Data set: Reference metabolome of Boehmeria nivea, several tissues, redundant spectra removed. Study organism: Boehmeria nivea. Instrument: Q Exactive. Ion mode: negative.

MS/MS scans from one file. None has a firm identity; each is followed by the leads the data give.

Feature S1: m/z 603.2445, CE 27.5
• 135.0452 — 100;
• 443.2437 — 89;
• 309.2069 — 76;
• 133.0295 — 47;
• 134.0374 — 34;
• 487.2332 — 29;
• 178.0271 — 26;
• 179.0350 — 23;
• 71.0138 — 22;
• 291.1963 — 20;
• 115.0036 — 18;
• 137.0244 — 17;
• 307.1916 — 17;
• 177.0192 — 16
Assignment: Main product ions: 179.0350 C9H7O4-, 135.0452 C8H7O2-, 133.0295 C8H5O2-. Likely formula C31H40O12 ([M-H]-, ion C31H39O12-). (p = 0.87)

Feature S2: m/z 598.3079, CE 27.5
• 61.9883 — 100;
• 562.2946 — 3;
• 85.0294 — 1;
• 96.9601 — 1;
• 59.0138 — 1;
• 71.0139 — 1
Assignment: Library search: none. Tentative formulas, best first: C30H50NO7P2- (score 0.38, explains 93%).

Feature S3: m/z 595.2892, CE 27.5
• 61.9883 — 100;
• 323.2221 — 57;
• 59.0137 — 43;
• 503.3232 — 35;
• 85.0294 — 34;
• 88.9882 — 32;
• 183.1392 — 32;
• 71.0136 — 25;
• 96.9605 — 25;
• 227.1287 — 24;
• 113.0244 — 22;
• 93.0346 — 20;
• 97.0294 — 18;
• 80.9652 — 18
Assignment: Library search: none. No confident formula. Fragments with one fitting formula: 85.0294 C4H5O2-, 71.0136 C3H3O2-, 59.0137 C2H3O2-.

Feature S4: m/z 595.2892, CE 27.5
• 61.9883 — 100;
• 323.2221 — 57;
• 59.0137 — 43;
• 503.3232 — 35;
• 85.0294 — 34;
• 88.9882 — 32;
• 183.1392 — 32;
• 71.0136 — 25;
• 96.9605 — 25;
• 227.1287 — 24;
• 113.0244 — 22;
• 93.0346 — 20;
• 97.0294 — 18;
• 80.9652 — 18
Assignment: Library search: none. No confident formula. Fragments with one fitting formula: 85.0294 C4H5O2-, 71.0136 C3H3O2-, 59.0137 C2H3O2-.

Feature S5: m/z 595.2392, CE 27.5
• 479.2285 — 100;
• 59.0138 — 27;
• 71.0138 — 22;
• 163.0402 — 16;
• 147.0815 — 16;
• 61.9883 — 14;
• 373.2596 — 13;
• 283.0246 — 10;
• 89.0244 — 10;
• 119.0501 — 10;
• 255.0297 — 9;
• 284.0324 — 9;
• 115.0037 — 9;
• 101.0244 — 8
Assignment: Fragment formulas: 163.0402 C9H7O3-, 147.0815 C10H11O-, 71.0138 C3H3O2-, 59.0138 C2H3O2-. Composition C29H39O13-; not identified further.

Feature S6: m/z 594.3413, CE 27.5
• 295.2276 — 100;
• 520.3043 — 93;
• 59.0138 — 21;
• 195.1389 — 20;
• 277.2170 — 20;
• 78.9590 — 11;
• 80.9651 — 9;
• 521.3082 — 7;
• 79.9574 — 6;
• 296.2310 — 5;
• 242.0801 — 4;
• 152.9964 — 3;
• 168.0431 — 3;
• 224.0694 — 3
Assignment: Assigned ions: 242.0801 C7H17NO6P-, 195.1389 C12H19O2-, 78.9590 O3P-, 59.0138 C2H3O2-. Composition C28H53NO10P-; not identified further.

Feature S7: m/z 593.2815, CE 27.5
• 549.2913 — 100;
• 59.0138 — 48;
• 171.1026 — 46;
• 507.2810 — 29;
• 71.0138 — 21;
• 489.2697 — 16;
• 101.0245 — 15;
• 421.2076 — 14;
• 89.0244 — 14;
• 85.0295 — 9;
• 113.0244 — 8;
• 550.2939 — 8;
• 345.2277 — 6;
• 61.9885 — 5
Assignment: Main product ions: 507.2810 C24H43O11-, 171.1026 C9H15O3-, 59.0138 C2H3O2-. Likely formula C27H46O14 ([M-H]-, ion C27H45O14-). (p = 0.86)

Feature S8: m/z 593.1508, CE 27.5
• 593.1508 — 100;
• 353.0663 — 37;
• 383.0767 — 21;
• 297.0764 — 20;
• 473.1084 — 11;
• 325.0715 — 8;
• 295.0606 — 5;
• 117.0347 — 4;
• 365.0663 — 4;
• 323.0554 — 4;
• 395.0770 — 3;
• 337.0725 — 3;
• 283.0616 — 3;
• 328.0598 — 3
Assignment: Fragments: 337.0725 C19H13O6-, 283.0616 C16H11O5-, 117.0347 C8H5O-. Composition C27H29O15-; not identified further.

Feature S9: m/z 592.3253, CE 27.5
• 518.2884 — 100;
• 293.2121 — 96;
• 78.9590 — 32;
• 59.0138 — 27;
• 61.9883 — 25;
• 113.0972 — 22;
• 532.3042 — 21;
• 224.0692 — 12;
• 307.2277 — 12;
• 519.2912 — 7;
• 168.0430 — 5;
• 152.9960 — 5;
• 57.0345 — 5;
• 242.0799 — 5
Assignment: Peaks explained: 113.0972 C7H13O-, 78.9590 O3P-, 59.0138 C2H3O2-. Composition C28H51NO10P-; not identified further.

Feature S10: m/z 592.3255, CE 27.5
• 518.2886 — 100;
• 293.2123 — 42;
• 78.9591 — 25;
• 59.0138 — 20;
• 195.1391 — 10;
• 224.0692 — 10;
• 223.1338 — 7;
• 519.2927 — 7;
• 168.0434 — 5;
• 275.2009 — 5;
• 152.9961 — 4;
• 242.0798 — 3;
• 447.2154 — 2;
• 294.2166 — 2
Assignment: Composition C28H51NO10P-; not identified further.

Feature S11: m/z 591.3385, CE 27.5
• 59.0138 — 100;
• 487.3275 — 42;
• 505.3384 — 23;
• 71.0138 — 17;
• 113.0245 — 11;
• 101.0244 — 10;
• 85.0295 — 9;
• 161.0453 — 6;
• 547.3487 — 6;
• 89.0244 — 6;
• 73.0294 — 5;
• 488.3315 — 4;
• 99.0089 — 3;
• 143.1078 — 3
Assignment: Main product ions: 505.3384 C26H49O9-, 113.0245 C5H5O3-, 71.0138 C3H3O2-, 59.0138 C2H3O2-. Likely formula C29H52O12 ([M-H]-, ion C29H51O12-). (p = 0.90)

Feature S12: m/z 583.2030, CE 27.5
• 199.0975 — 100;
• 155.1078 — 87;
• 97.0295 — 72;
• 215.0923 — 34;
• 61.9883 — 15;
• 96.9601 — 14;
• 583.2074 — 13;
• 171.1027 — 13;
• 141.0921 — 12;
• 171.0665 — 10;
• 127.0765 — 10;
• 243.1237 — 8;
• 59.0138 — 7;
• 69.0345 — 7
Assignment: Assigned ions: 215.0923 C10H15O5-, 199.0975 C10H15O4-, 155.1078 C9H15O2-, 97.0295 C5H5O2-. Tentative composition C27H35O14-. (p = 0.84)

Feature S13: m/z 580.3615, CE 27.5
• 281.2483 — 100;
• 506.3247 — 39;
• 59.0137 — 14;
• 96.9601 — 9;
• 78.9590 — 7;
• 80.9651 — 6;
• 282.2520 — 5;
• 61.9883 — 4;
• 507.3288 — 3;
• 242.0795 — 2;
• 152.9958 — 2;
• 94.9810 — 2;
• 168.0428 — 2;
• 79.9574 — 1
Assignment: Peaks explained: 78.9590 O3P-, 59.0137 C2H3O2-. Composition C28H55NO9P-; not identified further.

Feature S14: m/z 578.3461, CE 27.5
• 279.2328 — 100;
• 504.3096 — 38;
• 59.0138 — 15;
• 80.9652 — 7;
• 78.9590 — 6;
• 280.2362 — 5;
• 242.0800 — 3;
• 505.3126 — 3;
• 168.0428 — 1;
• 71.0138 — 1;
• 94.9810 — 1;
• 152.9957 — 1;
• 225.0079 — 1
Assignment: Main product ions: 504.3096 C25H47NO7P-, 78.9590 O3P-, 59.0138 C2H3O2-. Tentative composition C28H53NO9P-.

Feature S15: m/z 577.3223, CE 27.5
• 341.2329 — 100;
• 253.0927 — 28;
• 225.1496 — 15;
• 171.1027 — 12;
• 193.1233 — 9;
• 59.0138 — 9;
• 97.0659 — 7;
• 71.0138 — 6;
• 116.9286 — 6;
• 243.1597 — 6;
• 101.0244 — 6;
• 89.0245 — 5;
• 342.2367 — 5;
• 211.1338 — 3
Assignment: Peaks explained: 253.0927 C9H17O8-, 225.1496 C13H21O3-, 193.1233 C12H17O2-, 171.1027 C9H15O3-, 97.0659 C6H9O-, 59.0138 C2H3O2-. Composition C28H49O12-; not identified further.

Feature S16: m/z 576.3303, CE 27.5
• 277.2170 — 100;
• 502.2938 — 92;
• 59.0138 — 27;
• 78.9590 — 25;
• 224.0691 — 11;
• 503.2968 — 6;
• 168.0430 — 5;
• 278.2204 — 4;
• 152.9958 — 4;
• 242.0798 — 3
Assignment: Assigned ions: 502.2938 C25H45NO7P-, 78.9590 O3P-, 59.0138 C2H3O2-. Tentative composition C28H51NO9P-. (p = 0.85)

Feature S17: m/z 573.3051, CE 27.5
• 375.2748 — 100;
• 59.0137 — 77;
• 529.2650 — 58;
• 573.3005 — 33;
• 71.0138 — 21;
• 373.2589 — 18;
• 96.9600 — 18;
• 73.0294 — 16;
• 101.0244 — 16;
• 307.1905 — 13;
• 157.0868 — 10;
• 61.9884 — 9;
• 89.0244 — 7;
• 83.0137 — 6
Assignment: Likely formula C26H50O11 ([M+Cl]-, ion C26H50ClO11-).

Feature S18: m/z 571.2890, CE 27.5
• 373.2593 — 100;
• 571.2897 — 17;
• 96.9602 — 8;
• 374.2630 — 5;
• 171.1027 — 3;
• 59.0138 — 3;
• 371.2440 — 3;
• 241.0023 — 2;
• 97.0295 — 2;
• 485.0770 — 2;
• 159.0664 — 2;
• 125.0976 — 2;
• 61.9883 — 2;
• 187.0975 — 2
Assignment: Tentative composition C26H48ClO11-.

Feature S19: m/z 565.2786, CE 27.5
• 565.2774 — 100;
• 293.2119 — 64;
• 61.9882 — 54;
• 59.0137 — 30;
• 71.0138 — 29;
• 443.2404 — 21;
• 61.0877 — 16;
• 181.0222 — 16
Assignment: Fragments: 71.0138 C3H3O2-, 59.0137 C2H3O2-. Tentative composition C27H46ClO10-.

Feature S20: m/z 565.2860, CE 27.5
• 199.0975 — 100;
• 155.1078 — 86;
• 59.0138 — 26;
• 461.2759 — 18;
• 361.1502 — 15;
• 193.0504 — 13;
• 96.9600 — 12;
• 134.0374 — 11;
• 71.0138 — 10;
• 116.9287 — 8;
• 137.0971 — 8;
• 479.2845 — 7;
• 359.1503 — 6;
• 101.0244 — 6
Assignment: Peaks explained: 461.2759 C23H41O9-, 199.0975 C10H15O4-, 155.1078 C9H15O2-, 59.0138 C2H3O2-. Likely formula C26H46O13 ([M-H]-, ion C26H45O13-). (p = 0.85)

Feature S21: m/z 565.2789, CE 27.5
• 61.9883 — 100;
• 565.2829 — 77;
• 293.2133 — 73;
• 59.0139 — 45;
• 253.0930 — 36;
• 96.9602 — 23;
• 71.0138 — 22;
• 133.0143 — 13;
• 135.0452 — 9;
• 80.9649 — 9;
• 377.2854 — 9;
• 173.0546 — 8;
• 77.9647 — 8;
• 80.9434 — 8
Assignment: Fragments: 293.2133 C18H29O3-, 59.0139 C2H3O2-. Tentative composition C27H46ClO10-. (p = 0.74)

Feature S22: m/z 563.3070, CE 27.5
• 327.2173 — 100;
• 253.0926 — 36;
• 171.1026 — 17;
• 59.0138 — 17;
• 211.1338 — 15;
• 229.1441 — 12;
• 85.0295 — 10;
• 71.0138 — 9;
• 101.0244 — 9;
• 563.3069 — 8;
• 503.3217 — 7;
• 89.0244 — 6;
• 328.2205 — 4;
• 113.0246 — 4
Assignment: Assigned ions: 211.1338 C12H19O3-, 171.1026 C9H15O3-, 59.0138 C2H3O2-. Composition C27H47O12-; not identified further.

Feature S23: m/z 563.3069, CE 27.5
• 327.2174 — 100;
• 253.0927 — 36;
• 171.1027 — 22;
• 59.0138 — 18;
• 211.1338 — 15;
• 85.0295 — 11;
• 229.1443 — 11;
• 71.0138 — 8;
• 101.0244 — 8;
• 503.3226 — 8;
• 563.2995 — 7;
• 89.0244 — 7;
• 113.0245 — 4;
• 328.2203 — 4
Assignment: Assigned ions: 253.0927 C9H17O8-, 211.1338 C12H19O3-, 171.1027 C9H15O3-, 59.0138 C2H3O2-. Composition C27H47O12-; not identified further. (p = 0.97)

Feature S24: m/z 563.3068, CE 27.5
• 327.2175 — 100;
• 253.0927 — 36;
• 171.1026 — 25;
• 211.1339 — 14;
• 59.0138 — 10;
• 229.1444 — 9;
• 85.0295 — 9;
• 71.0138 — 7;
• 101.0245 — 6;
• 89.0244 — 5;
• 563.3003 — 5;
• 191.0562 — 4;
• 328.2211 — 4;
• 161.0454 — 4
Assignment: Peaks explained: 253.0927 C9H17O8-, 211.1339 C12H19O3-, 171.1026 C9H15O3-, 59.0138 C2H3O2-. Composition C27H47O12-; not identified further.

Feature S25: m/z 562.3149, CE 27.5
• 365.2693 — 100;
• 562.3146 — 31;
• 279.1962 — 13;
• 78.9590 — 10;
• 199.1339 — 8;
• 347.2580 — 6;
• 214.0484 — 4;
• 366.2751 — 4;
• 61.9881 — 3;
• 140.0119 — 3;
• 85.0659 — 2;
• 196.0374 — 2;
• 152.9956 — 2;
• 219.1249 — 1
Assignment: Fragment formulas: 214.0484 C5H13NO6P-, 199.1339 C11H19O3-, 78.9590 O3P-. Likely formula C27H50NO9P ([M-H]-, ion C27H49NO9P-).

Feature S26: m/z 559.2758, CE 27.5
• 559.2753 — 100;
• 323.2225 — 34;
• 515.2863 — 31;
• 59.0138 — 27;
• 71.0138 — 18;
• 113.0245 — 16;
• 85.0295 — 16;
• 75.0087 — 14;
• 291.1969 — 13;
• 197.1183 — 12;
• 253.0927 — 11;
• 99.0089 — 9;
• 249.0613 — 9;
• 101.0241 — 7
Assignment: Main product ions: 515.2863 C26H43O10-, 71.0138 C3H3O2-, 59.0138 C2H3O2-. Likely formula C27H44O12 ([M-H]-, ion C27H43O12-). (p = 0.92)

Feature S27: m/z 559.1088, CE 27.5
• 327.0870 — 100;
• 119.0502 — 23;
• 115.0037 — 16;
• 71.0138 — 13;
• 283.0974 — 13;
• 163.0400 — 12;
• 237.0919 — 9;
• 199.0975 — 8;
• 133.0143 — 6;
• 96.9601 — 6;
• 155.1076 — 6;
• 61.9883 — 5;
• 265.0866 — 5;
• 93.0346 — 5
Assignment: Fragment formulas: 119.0502 C8H7O-, 115.0037 C4H3O4-, 71.0138 C3H3O2-. Tentative composition C26H23O14-.

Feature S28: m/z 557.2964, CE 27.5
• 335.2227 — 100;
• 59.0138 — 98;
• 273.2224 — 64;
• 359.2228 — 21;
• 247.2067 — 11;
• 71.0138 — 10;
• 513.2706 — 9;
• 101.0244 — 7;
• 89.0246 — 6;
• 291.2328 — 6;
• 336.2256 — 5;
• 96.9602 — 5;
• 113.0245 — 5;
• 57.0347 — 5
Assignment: Fragments: 359.2228 C22H31O4-, 273.2224 C19H29O-, 247.2067 C17H27O-, 59.0138 C2H3O2-. Likely formula C26H42O9 ([M+CH3COO]-, ion C28H45O11-). (p = 0.77)

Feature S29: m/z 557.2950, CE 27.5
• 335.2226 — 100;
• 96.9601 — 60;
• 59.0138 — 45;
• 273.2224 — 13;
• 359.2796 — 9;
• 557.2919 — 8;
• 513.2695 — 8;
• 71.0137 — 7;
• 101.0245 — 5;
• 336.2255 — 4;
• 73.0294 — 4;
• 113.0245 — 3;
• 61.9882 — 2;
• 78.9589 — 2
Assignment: Assigned ions: 273.2224 C19H29O-, 71.0137 C3H3O2-, 59.0138 C2H3O2-. Likely formula C26H42O9 ([M+CH3COO]-, ion C28H45O11-).
